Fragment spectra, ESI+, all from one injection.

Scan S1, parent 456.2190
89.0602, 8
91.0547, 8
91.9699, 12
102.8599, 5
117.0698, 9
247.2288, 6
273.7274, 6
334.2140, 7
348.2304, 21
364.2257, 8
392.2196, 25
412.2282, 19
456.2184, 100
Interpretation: Small ions: 117.0698 C9H9+, 91.0547 C7H7+, 89.0602 C4H9O2+. Possible markers: 91.0547 (benzyl or tropylium), 89.0602 (polyethylene glycol unit). Elutes at 3.9 min.

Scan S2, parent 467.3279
55.0553, 30 (C4H7+)
81.0707, 15 (C6H9+)
83.0501, 51 (C5H7O+)
91.0550, 53 (C7H7+)
93.0707, 11 (C7H9+)
101.0604, 36 (C5H9O2+)
119.0859, 22 (C9H11+)
120.0814, 56 (C8H10N+)
121.0846, 21
131.0859, 14 (C10H11+)
133.1014, 13 (C10H13+)
145.1017, 55 (C11H13+)
146.1046, 23
155.0708, 14 (C8H11O3+)
173.0964, 35 (C12H13O+)
173.1331, 12 (C13H17+)
174.1369, 13
191.1070, 14 (C12H15O2+)
258.1490, 11 (C16H20NO2+)
259.1532, 16
266.1572, 20
292.1696, 37 (C20H22NO+)
321.2062, 19
339.2189, 10 (C22H29NO2+•)
404.2589, 100 (C27H34NO2+ loss of C2H9NO)
413.2318, 18
431.2411, 43
449.2520, 37
Interpretation: Ion formula probably C29H43N2O3+. Elutes at 3.9 min.

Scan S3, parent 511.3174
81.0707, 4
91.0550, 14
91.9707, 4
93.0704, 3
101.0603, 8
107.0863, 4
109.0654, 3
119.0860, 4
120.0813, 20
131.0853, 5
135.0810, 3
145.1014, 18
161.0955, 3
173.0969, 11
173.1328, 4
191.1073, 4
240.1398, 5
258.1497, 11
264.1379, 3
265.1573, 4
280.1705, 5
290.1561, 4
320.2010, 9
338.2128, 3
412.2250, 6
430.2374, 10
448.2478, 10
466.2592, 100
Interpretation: Formula candidates: C30H43N2O5+, score 0.22. Losses from the precursor: C2H7N to 466.2592. Small ions: 145.1014 C11H13+, 120.0813 C8H10N+, 101.0603 C5H9O2+, 91.0550 C7H7+. Possible markers: 120.0813 (phenylalanine immonium). Elutes at 3.9 min.

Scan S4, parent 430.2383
81.0708, 4 (C6H9+)
91.0550, 28 (C7H7+)
91.9697, 5
93.0709, 6 (C7H9+)
105.0705, 10 (C8H9+)
117.0703, 28 (C9H9+)
119.0864, 7 (C9H11+)
120.0812, 16 (C8H10N+)
134.0965, 6 (C9H12N+)
145.1015, 43 (C11H13+)
152.1073, 20 (C9H14NO+)
159.1175, 5 (C12H15+)
161.1335, 5 (C12H17+)
173.0962, 19 (C12H13O+)
186.0919, 13 (C12H12NO+)
200.1081, 4 (C13H14NO+)
201.1155, 11 (C13H15NO+•)
202.1237, 8 (C13H16NO+)
264.1392, 7 (C18H18NO+)
275.1436, 5 (C20H19O+)
279.1961, 8
292.1698, 52 (C20H22NO+)
324.1602, 4 (C20H22NO3+)
385.2150, 5 (C27H29O2+ loss of CH3NO)
387.2318, 4 (C27H31O2+ loss of HNCO)
412.2366, 4
412.2834, 17
430.2397, 100 (C28H32NO3+ (precursor))
Interpretation: Ion formula probably C28H32NO3+. Elutes at 3.9 min.

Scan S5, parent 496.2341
81.0708, 13 (C6H9+)
91.0551, 48 (C7H7+)
93.0705, 12 (C7H9+)
95.0136, 11 (C5H3O2+)
105.0705, 22 (C8H9+)
107.0863, 10 (C8H11+)
111.0448, 13 (C6H7O2+)
117.0703, 14 (C9H9+)
119.0862, 48 (C9H11+)
120.0813, 100 (C8H10N+)
121.0654, 41 (C8H9O+)
133.1016, 12 (C10H13+)
145.1017, 64 (C11H13+)
147.1171, 14 (C11H15+)
173.0963, 27 (C12H13O+)
173.1331, 12 (C13H17+)
174.0917, 27 (C11H12NO+)
200.1064, 10 (C13H14NO+)
240.1377, 18 (C16H18NO+)
254.1548, 17 (C17H20NO+)
266.1544, 15 (C18H20NO+)
292.1709, 41 (C20H22NO+)
320.2016, 21 (C22H26NO+)
386.2134, 12 (C26H28NO2+)
404.2214, 49 (C26H30NO3+ loss of C2H4O4)
416.2218, 27 (C27H30NO3+ loss of CH4O4)
422.2339, 13 (C26H32NO4+ loss of C2H2O3)
496.2305, 14 (C28H34NO7+ (precursor))
Interpretation: Likely formula C28H33NO7 ([M+H]+, ion C28H34NO7+). Elutes at 4.0 min.
Structure candidates for C28H33NO7 [M+H]+, most likely first: Cytochalasine, CC1CC=CC2C3OC3(C)C(C)C3C(Cc4ccccc4)NC(=O)C23OC(=O)OC=CC(C)(O)C1=O, p=0.14; CC1=C(C)C2C(Cc3ccccc3)NC(=O)C23OC(=O)OC=CC(C)(O)C(=O)C(C)CC=CC3C1O, p=0.12; something else, p=0.74

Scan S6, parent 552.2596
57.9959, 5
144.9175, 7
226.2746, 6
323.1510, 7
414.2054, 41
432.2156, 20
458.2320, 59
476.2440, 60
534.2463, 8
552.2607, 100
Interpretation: Formula candidates: C24H43NO11P+, score 0.27. Elutes at 4.0 min.

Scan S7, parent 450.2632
91.0546, 14 (C7H7+)
93.0704, 5 (C7H9+)
95.0857, 4
105.0699, 6 (C8H9+)
107.0860, 5 (C8H11+)
119.0856, 17 (C9H11+)
120.0808, 21 (C8H10N+)
121.0647, 5 (C8H9O+)
133.1010, 13 (C10H13+)
145.1009, 15 (C11H13+)
147.1167, 5 (C11H15+)
173.0959, 11 (C12H13O+)
174.0911, 11 (C11H12NO+)
175.1480, 10 (C13H19+)
185.1322, 12 (C14H17+)
195.1163, 6 (C15H15+)
203.1426, 5 (C14H19O+)
216.1382, 3
249.1269, 3
266.1532, 14 (C18H20NO+)
280.1686, 6
292.1691, 19 (C20H22NO+)
307.2043, 4
322.2157, 20
350.2108, 100 (C23H28NO2+)
414.2411, 8
432.2525, 39 (C28H34NO3+ loss of H2O)
450.2634, 21 (C28H36NO4+ (precursor))
Interpretation: Tentatively 7-deoxy-cytochalasin z7, CC1=CC2C=CCC(C)C(O)C(C)C=CC(=O)OC23C(=O)NC(Cc2ccccc2)C3C1C or a related isomer (C28H35NO4, [M+H]+). Elutes at 4.2 min.
Structure candidates for C28H35NO4 [M+H]+, most likely first: 7-deoxy-cytochalasin z7, CC1=CC2C=CCC(C)C(O)C(C)C=CC(=O)OC23C(=O)NC(Cc2ccccc2)C3C1C, p=0.18; something else, p=0.82

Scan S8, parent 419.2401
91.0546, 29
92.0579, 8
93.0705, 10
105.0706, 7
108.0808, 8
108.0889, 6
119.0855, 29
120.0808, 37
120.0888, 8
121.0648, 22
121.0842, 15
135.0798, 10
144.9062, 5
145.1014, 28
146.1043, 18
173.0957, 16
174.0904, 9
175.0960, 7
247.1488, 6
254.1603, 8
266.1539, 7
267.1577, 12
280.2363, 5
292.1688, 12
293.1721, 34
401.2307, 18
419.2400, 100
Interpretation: Ion formula probably C27H32NO3+. The selected precursor is its M+1 isotope peak. Elutes at 4.2 min.

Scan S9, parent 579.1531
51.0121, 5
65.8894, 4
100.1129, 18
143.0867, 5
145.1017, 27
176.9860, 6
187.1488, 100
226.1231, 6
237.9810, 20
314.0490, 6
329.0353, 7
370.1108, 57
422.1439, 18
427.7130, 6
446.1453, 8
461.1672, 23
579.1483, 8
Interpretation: Small ions: 145.1017 C11H13+, 143.0867 C11H11+, 100.1129 C6H14N+. Elutes at 4.2 min.

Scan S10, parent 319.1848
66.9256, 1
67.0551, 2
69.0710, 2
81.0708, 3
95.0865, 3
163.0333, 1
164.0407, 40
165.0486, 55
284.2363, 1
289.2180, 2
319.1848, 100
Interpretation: Formula candidates: C18H27N2OS+, score 0.21. Small ions: 95.0865 C7H11+. Elutes at 4.3 min.

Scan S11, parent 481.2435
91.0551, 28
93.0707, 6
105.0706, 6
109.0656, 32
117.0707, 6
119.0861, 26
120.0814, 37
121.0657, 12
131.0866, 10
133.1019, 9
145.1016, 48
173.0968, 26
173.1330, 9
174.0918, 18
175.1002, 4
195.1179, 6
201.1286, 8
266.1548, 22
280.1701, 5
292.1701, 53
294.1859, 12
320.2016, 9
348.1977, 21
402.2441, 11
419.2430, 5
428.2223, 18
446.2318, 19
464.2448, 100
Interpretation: Ion formula probably C28H34NO6+. The selected precursor is its M+1 isotope peak. Elutes at 4.3 min.

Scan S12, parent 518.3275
60.0822, 7
86.0977, 28 (C5H12N+)
104.1082, 64 (C5H14NO+)
125.0009, 10 (C2H6O4P+)
172.0745, 3
184.0747, 82 (C5H15NO4P+)
224.1069, 3
336.1599, 4 (C14H27NO6P+)
350.1770, 3
351.1836, 9
442.2384, 100
474.2225, 3
500.3168, 4 (C26H47NO6P+ loss of H2O)
518.3279, 34 (C26H49NO7P+ (precursor))
Interpretation: Composition C26H49NO7P+; not identified further. Elutes at 4.4 min.

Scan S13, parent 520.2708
60.0821, 4
86.0977, 18 (C5H12N+)
125.0010, 10 (C2H6O4P+)
184.0748, 100 (C5H15NO4P+)
520.2688, 3 (C24H43NO9P+ (precursor))
Interpretation: A weak lead: PC 16:3;O, C24H42NO9P, [M+H]+. Elutes at 4.4 min.

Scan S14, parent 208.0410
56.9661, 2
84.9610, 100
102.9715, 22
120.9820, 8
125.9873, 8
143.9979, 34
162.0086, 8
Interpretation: Reads as inorganic or metal-containing ion. Elutes at 4.4 min.

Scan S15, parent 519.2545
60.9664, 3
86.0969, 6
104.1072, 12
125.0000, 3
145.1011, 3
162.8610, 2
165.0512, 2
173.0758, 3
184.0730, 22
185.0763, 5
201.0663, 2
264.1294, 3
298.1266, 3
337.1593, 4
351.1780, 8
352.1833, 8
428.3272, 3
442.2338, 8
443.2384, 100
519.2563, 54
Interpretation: Small ions: 104.1072 C5H14NO+, 86.0969 C5H12N+. Elutes at 4.4 min.

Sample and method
Sample origin: Solanum tuberosum
Mass spectrometer: Orbitrap
Material: tuber skin (periderm)
Extract: methanol with 1% acetic acid
Keywords: Solanum tuberosum, Colletotrichum coccodes, plant-pathogen interaction
